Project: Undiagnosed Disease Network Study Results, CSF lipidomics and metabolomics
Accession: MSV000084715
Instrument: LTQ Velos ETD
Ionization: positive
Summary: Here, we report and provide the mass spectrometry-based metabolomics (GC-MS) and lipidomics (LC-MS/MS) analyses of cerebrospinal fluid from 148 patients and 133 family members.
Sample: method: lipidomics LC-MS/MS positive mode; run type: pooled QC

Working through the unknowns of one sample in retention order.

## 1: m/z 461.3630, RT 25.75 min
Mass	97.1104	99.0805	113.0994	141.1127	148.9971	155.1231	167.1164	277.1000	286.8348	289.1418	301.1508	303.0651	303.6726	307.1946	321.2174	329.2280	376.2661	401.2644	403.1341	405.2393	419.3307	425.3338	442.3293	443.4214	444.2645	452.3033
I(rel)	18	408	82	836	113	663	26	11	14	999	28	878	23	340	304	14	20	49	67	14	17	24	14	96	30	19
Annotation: Ion formula C29H49O4+; adduct and structure open. A better scan would help confirm this. Some main peaks are unassigned, so the spectrum may be mixed.

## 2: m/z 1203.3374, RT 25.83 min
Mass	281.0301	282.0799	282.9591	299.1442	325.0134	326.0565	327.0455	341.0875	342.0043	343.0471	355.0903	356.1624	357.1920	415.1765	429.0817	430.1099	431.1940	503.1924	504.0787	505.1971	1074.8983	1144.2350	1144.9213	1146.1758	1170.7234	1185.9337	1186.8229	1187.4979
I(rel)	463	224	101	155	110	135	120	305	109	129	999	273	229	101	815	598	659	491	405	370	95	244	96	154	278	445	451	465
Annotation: Likely siloxane background ion. A better scan would help confirm this.

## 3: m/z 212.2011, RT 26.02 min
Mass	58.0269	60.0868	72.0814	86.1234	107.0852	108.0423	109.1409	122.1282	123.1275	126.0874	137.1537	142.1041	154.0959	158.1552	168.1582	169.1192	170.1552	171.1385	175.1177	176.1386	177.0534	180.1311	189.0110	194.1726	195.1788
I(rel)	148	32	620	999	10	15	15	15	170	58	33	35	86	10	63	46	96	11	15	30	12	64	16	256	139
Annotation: Fragment formulas: 170.1552 C10H20NO+, 72.0814 C4H10N+. Best ion formula, uncertain: C13H26NO+. Some main peaks are unassigned, so the spectrum may be mixed.

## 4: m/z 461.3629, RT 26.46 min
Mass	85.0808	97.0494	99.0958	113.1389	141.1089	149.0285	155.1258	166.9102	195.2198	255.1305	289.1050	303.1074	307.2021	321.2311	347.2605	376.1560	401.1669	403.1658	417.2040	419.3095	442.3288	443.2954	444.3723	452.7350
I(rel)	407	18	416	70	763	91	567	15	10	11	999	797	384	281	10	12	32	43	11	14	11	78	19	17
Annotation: Ion formula C29H49O4+; adduct and structure open. A better scan would help confirm this. Some main peaks are unassigned, so the spectrum may be mixed.

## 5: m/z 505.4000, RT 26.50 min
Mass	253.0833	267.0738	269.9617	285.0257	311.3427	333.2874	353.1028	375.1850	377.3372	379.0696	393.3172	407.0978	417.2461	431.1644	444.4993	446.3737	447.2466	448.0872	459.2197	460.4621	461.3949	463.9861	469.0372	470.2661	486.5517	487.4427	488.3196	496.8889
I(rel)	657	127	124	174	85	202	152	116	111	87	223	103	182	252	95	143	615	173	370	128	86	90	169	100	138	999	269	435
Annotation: Best ion formula, uncertain: C30H53N2O4+. A better scan would help confirm this.

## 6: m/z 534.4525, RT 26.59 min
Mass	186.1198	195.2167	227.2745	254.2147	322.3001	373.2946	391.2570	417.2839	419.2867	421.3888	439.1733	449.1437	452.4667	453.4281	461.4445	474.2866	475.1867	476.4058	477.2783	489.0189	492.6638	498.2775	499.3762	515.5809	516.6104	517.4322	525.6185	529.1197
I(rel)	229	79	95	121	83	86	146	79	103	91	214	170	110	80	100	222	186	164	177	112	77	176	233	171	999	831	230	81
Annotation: Best ion formula, uncertain: C33H60NO4+.

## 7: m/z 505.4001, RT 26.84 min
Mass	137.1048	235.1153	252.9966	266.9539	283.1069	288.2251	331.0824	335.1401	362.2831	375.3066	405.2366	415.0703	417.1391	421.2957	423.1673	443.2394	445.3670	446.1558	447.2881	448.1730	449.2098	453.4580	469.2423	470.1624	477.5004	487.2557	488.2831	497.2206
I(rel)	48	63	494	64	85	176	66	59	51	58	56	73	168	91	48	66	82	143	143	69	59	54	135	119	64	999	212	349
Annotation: Best ion formula, uncertain: C30H53N2O4+. A better scan would help confirm this. Some main peaks are unassigned, so the spectrum may be mixed.

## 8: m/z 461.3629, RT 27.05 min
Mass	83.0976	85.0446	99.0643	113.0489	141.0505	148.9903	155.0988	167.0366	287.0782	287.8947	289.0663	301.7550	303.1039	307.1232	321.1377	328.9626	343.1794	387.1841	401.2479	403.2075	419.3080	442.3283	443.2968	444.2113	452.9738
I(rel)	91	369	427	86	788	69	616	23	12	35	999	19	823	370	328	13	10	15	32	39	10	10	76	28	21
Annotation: Best ion formula, uncertain: C29H49O4+. A better scan would help confirm this. Some main peaks are unassigned, so the spectrum may be mixed.

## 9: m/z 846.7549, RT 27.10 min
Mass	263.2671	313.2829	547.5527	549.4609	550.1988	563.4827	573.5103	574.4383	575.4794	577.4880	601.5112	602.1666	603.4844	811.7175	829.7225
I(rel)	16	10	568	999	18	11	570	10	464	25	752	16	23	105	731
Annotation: Fragment formulas: 811.7175 C53H95O5+, 573.5103 C34H69O6+. Ion formula C53H100NO6+; adduct and structure open.

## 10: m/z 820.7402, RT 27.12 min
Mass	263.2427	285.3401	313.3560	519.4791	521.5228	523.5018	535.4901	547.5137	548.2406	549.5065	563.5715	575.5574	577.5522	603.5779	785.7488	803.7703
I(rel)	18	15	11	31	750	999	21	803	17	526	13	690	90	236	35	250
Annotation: Best ion formula, uncertain: C51H98NO6+.

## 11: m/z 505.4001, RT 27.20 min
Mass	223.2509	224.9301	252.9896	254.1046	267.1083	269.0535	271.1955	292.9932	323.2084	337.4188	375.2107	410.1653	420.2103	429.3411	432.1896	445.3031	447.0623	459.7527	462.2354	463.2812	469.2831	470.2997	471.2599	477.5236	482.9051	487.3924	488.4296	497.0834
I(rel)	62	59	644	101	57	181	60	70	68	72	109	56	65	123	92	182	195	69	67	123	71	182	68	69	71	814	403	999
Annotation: Best ion formula, uncertain: C30H53N2O4+. A better scan would help confirm this.

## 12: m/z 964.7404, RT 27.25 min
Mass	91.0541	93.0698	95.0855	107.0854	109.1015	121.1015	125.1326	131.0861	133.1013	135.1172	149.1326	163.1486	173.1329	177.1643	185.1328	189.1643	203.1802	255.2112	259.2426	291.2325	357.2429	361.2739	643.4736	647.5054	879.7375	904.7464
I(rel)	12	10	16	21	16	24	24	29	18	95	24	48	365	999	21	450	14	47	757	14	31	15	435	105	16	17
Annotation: Best ion formula, uncertain: C63H98NO6+.

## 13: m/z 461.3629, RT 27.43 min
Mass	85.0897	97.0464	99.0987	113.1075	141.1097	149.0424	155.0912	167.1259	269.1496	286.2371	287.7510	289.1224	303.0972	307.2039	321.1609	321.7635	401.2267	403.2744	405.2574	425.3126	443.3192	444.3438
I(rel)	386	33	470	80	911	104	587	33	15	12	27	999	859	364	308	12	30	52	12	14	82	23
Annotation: Ion formula C29H49O4+; adduct and structure open. A better scan would help confirm this. Some main peaks are unassigned, so the spectrum may be mixed.

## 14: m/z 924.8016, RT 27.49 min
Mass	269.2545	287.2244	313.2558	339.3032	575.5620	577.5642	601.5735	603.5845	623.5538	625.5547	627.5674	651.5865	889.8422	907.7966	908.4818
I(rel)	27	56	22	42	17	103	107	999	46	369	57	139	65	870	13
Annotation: Ion formula C59H106NO6+; adduct and structure open. A better scan would help confirm this.

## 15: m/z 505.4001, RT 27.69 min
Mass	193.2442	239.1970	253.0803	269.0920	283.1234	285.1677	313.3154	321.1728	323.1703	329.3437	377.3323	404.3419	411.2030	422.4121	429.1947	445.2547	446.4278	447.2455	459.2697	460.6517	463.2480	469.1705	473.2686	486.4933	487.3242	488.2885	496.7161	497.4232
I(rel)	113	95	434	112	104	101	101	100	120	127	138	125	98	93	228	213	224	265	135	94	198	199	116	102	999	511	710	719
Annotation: Best ion formula, uncertain: C30H53N2O4+. A better scan would help confirm this. Some main peaks are unassigned, so the spectrum may be mixed.

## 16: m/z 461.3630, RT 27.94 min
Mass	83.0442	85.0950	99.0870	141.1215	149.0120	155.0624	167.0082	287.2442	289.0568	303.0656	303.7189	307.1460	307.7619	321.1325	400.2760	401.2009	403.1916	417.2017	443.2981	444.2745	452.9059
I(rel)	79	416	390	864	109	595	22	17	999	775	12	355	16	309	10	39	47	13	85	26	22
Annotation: Best ion formula, uncertain: C29H49O4+. This ion alone may not settle the call. Some main peaks are unassigned, so the spectrum may be mixed.

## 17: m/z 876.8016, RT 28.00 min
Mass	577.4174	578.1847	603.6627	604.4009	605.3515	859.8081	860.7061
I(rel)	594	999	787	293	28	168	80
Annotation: Best ion formula, uncertain: C55H106NO6+. Some main peaks are unassigned, so the spectrum may be mixed.

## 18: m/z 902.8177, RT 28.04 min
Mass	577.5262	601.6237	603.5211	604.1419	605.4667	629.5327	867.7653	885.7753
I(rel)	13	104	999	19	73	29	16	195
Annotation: Ion formula C57H108NO6+; adduct and structure open. A better scan would help confirm this.

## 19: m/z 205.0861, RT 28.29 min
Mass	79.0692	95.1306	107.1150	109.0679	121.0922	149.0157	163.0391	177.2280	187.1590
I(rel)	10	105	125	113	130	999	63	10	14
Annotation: Ion formula C12H13O3+; adduct and structure open. A better scan would help confirm this. Some main peaks are unassigned, so the spectrum may be mixed.
